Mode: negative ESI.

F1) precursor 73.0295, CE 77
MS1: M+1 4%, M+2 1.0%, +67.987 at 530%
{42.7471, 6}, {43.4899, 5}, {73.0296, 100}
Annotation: The ion is C3H5O2-. A better scan would help confirm this. Observed at 758 s.

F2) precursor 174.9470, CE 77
{48.5182, 6}, {78.9591, 100} [O3P- (CH4O3S lost)], {82.8366, 6}, {122.5741, 5}, {123.9191, 6}
Annotation: Ion formula probably CH4O6PS-. A better scan would help confirm this. Observed at 758 s.

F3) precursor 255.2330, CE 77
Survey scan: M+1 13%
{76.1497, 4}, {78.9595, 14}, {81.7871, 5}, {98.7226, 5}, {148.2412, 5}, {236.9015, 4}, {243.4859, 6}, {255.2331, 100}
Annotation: The ion is C16H31O2-. A better scan would help confirm this. Observed at 759 s.

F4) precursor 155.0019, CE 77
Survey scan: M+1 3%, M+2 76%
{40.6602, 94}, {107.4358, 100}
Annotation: Ion formula probably C3H7O5S-. A better scan would help confirm this. Observed at 759 s.

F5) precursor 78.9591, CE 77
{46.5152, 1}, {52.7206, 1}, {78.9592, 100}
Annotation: Ion formula probably CClO2-. A better scan would help confirm this. Observed at 759 s.

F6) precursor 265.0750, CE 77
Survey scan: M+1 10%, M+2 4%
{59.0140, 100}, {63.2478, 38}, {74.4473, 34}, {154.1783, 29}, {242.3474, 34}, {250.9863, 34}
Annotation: Ion formula probably C10H17O6S-. Some main peaks are unassigned, so the spectrum may be mixed. Observed at 759 s.

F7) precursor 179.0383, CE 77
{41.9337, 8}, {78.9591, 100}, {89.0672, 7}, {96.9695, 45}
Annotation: Reads as inorganic or metal-containing ion. The spectrum may be mixed. Observed at 759 s.

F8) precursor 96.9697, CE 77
{78.9592, 100} [CClO2- (H2O lost)], {96.9697, 45} [precursor]
Annotation: The ion is CH2ClO3-. A better scan would help confirm this. Observed at 761 s.
Candidates for CH3ClO3 [M-H]-, with the chance of each: 30% chloromethanetriol, OC(O)(O)Cl; 70% not listed

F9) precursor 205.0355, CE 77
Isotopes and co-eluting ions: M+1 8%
{82.3187, 53}, {125.0247, 100} [C6H5O3- (CH4O4 lost)], {145.0141, 62} [C5H5O5- (C2H4O2 lost)]
Annotation: The ion is C7H9O7-. Observed at 761 s.

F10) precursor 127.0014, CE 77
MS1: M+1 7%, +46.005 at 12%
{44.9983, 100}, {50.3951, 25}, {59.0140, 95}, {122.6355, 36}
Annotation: Reads as salt cluster ion (C3H4O4Na-). Observed at 761 s.

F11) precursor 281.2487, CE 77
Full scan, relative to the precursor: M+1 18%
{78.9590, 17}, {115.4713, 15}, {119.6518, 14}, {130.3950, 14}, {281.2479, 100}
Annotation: The ion is C18H33O2-. A better scan would help confirm this. Observed at 761 s.

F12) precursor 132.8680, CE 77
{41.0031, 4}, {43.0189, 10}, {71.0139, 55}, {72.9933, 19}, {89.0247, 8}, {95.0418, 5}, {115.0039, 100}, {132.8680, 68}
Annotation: No annotation. The spectrum may be mixed. Observed at 761 s.

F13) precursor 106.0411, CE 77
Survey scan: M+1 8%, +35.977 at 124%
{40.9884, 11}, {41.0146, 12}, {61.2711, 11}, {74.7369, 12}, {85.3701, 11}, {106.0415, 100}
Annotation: The ion is C5H4N3-. Observed at 761 s.

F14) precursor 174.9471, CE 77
{49.2627, 6}, {57.7082, 7}, {70.9746, 8}, {78.9591, 100} [O3P- (CH4O3S lost)], {117.8576, 7}, {133.4762, 7}
Annotation: Ion formula probably CH4O6PS-. A better scan would help confirm this. Observed at 762 s.

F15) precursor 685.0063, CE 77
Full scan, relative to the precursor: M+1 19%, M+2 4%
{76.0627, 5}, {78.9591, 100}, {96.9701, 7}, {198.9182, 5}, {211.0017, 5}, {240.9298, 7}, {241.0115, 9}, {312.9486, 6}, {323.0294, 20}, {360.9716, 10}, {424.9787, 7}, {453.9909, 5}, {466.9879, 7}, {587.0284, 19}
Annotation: Reads as inorganic or metal-containing ion. Observed at 762 s.

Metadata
Organism or sample type: Escherichia coli
MS platform: Thermo Orbitrap Exploris 240
Time: 2 h
Material: bacterial cell pellet
Strain: clinical isolate
Treatment: untreated growth control
Run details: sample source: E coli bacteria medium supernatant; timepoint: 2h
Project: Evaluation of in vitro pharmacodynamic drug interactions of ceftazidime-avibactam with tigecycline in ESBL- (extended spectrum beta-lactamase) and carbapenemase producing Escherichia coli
